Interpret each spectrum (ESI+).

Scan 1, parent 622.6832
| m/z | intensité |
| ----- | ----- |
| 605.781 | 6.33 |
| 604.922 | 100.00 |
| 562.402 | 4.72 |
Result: Ion formula probably C42H88NO+. A better scan would help confirm this. Observed at 4626 s.

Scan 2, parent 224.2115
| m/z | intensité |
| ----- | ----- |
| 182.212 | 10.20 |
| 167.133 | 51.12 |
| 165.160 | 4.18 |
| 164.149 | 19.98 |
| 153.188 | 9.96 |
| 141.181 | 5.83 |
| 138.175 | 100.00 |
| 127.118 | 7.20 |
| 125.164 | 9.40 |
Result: The ion is C13H26N3+. A better scan would help confirm this. Much of the strong signal is not assigned to this ion. Observed at 4498 s.

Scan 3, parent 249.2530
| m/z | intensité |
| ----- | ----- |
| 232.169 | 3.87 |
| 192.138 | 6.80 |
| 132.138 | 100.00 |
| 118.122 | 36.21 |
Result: Low-mass fragments fit 132.138 C7H18NO+, 118.122 C6H16NO+. Observed at 4598 s.

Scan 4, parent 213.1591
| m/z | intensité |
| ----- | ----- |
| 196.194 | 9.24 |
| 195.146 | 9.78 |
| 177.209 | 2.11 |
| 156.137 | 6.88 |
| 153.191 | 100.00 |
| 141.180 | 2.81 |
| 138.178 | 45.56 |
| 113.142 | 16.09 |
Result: Ion formula probably C11H21N2O2+. A better scan would help confirm this. Much of the strong signal is not assigned to this ion. Observed at 4566 s.

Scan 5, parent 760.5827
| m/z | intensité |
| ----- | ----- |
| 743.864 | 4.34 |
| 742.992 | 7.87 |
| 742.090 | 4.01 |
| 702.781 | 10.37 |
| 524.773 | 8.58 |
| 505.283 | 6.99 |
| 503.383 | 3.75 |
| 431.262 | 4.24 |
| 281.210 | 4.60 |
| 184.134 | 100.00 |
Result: The ion is C42H83NO8P+. A better scan would help confirm this. Observed at 4660 s.

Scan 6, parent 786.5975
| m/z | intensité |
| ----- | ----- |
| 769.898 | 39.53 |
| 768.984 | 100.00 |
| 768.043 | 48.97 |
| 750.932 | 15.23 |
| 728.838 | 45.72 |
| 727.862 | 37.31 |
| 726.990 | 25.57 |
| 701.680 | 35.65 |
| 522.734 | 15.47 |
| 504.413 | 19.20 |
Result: Ion formula probably C44H85NO8P+. Observed at 4671 s.

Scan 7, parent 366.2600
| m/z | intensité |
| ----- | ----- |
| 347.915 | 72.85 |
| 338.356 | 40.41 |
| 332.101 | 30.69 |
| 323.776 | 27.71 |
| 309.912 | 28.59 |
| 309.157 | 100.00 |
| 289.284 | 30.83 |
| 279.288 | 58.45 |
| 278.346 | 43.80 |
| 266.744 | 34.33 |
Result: Ion formula probably C21H36NO4+. A better scan would help confirm this. Much of the strong signal is not assigned to this ion. Observed at 4633 s.

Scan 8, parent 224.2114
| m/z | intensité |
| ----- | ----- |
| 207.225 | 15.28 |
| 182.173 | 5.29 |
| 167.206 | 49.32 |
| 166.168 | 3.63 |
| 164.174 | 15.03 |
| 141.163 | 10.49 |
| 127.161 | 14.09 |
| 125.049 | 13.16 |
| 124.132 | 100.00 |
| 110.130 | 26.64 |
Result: The ion is C13H26N3+. A better scan would help confirm this. Much of the strong signal is not assigned to this ion. Observed at 4570 s.

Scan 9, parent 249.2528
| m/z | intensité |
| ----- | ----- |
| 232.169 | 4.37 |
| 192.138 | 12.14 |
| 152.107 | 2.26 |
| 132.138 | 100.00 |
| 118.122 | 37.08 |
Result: Low-mass fragments fit 132.138 C7H18NO+, 118.122 C6H16NO+. Observed at 4538 s.

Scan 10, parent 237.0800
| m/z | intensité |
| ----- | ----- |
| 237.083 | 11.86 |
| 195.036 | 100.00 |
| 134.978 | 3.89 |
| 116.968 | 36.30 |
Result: Likely calcium adduct ion: CaC8H21O3S+. (p = 0.93). Observed at 4592 s.

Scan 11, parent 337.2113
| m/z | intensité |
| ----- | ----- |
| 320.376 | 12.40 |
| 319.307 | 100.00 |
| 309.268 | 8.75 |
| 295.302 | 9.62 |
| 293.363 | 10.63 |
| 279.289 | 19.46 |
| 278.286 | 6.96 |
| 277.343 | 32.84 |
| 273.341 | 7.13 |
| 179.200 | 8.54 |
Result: Ion formula probably C18H29N2O4+. A better scan would help confirm this. Much of the strong signal is not assigned to this ion. Observed at 4668 s.

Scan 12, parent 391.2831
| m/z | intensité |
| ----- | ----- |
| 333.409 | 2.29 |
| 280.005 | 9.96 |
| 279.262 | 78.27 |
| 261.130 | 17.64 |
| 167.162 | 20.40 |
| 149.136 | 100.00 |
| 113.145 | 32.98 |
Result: Ion formula probably C24H39O4+. A better scan would help confirm this. Much of the strong signal is not assigned to this ion. Observed at 4580 s.

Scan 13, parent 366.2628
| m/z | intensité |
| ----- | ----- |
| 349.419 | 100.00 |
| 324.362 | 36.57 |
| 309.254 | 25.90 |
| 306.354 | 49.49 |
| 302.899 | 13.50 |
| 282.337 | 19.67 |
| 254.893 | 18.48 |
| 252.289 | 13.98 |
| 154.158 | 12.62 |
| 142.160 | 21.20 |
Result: Ion formula probably C21H36NO4+. A better scan would help confirm this. Much of the strong signal is not assigned to this ion. Observed at 4569 s.

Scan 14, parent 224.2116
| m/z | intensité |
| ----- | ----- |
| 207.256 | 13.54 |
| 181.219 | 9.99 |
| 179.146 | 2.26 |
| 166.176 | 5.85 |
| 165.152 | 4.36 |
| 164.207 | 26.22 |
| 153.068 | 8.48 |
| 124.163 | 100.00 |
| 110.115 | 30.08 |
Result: The ion is C13H26N3+. A better scan would help confirm this. Much of the strong signal is not assigned to this ion. Observed at 4632 s.

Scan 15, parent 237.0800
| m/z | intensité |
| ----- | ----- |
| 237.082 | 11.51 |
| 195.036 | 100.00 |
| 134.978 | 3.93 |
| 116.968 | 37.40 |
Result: Likely calcium adduct ion: CaC8H21O3S+. (p = 0.93). Observed at 4531 s.

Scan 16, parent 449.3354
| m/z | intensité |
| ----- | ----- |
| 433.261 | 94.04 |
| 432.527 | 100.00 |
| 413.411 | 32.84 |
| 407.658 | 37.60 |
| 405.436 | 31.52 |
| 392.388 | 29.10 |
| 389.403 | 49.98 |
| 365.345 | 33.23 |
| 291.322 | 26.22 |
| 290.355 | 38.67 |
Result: Ion formula probably C26H45N2O4+. A better scan would help confirm this. Much of the strong signal is not assigned to this ion. Observed at 4622 s.

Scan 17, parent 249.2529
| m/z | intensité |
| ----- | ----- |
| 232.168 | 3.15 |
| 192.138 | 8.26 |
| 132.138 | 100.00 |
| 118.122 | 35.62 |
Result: Low-mass fragments fit 132.138 C7H18NO+, 118.122 C6H16NO+. Observed at 4664 s.

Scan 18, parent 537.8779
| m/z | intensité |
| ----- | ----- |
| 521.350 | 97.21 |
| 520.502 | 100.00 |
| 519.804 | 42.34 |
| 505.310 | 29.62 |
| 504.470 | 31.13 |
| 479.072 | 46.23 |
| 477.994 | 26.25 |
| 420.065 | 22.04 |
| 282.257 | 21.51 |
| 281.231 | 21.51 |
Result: Likely inorganic or metal-containing ion. A better scan would help confirm this. (p = 0.78). Observed at 4521 s.

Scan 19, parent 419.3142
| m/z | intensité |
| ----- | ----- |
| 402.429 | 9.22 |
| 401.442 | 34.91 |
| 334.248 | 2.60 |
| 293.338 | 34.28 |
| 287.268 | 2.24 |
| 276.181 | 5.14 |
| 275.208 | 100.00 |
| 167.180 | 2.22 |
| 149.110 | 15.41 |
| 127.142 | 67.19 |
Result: Ion formula probably C26H43O4+. A better scan would help confirm this. Much of the strong signal is not assigned to this ion. Observed at 4670 s.

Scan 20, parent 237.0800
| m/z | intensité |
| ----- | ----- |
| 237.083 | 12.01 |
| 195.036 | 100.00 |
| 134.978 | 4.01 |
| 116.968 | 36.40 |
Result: Likely calcium adduct ion: CaC8H21O3S+. (p = 0.93). Observed at 4658 s.

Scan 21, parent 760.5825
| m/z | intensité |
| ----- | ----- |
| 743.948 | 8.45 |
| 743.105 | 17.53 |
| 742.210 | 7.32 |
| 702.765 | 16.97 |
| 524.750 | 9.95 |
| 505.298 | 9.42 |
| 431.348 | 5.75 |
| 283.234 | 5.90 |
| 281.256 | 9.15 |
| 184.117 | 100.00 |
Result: Ion formula probably C42H83NO8P+. A better scan would help confirm this. Much of the strong signal is not assigned to this ion. Observed at 4595 s.

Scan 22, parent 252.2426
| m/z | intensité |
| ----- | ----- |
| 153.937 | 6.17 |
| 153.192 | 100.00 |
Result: The ion is C15H30N3+. A better scan would help confirm this. Much of the strong signal is not assigned to this ion. Observed at 4555 s.

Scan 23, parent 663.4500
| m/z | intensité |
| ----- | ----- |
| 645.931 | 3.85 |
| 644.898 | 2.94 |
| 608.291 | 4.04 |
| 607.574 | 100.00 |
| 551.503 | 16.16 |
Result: The ion is C42H64O4P+. A better scan would help confirm this. Much of the strong signal is not assigned to this ion. Observed at 4575 s.

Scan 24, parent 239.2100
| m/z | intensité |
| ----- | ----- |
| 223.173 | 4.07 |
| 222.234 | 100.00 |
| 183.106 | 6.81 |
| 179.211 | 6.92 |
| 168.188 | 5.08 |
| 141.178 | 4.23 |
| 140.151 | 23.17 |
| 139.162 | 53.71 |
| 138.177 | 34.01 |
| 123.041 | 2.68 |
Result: The ion is C14H27N2O+. A better scan would help confirm this. Much of the strong signal is not assigned to this ion. Observed at 4493 s.

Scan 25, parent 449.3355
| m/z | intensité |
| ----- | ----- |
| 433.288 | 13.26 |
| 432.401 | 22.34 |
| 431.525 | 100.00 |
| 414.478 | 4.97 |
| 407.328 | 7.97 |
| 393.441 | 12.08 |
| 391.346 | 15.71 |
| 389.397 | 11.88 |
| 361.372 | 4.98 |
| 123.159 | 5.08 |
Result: Ion formula probably C26H45N2O4+. A better scan would help confirm this. Much of the strong signal is not assigned to this ion. Observed at 4559 s.

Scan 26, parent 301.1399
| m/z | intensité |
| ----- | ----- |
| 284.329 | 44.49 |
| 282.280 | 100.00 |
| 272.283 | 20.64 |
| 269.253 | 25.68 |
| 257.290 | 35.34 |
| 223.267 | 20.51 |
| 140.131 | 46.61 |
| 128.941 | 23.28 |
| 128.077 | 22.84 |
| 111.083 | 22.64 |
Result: Unassigned. Observed at 4638 s.

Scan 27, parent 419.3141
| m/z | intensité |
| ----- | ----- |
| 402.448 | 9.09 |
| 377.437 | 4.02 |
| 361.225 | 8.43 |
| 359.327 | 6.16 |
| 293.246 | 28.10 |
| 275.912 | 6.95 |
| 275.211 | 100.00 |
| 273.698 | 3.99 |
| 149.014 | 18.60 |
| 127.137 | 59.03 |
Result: Ion formula probably C26H43O4+. Much of the strong signal is not assigned to this ion. Observed at 4604 s.

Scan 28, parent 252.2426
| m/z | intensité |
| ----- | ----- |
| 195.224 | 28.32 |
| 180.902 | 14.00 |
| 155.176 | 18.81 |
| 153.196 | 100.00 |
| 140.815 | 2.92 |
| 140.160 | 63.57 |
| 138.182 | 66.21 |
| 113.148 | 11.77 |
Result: The ion is C15H30N3+. A better scan would help confirm this. Much of the strong signal is not assigned to this ion. Observed at 4620 s.

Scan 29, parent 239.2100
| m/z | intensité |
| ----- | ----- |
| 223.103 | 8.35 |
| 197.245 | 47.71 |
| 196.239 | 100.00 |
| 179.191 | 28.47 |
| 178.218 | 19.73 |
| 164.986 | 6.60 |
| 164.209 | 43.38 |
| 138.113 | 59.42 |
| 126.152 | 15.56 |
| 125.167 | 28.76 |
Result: The ion is C14H27N2O+. A better scan would help confirm this. Much of the strong signal is not assigned to this ion. Observed at 4621 s.

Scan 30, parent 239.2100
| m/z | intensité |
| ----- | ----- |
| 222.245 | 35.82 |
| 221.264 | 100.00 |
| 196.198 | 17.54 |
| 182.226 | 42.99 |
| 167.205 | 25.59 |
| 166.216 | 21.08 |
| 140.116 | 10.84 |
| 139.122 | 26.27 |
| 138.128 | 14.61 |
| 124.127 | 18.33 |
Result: The ion is C14H27N2O+. A better scan would help confirm this. Much of the strong signal is not assigned to this ion. Observed at 4556 s.

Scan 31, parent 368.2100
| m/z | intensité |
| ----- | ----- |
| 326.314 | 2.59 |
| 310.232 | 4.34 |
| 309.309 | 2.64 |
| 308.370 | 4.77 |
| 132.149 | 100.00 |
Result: Low-mass fragments fit 132.149 C6H18N3+. Ranked ion formulas (unconfirmed): C25H26N3+ (45% of fragment height). Observed at 4614 s.

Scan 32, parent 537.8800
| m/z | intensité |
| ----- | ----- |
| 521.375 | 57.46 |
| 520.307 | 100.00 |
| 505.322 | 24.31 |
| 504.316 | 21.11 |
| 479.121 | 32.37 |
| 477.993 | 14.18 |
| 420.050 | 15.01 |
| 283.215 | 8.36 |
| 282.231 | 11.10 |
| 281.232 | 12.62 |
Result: Likely inorganic or metal-containing ion. A better scan would help confirm this. (p = 0.78). Observed at 4666 s.

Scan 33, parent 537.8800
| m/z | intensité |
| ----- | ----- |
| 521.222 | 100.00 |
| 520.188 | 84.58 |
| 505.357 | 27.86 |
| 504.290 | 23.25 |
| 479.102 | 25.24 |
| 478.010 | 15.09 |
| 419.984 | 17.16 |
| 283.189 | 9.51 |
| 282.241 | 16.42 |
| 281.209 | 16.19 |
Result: Likely inorganic or metal-containing ion. A better scan would help confirm this. (p = 0.78). Observed at 4600 s.

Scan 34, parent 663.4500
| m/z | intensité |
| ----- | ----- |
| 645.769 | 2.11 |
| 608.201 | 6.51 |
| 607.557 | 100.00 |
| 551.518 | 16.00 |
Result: The ion is C42H64O4P+. A better scan would help confirm this. Much of the strong signal is not assigned to this ion. Observed at 4639 s.

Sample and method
Source: Homo sapiens
Mass spectrometer: LTQ Orbitrap Velos
Sample: treatment: icMERS-CoV infection; method: lipidomics LC-MS/MS positive mode, HSS T3 column, LTQ Orbitrap Velos; material: primary human airway epithelial cells; time: 24 h
Data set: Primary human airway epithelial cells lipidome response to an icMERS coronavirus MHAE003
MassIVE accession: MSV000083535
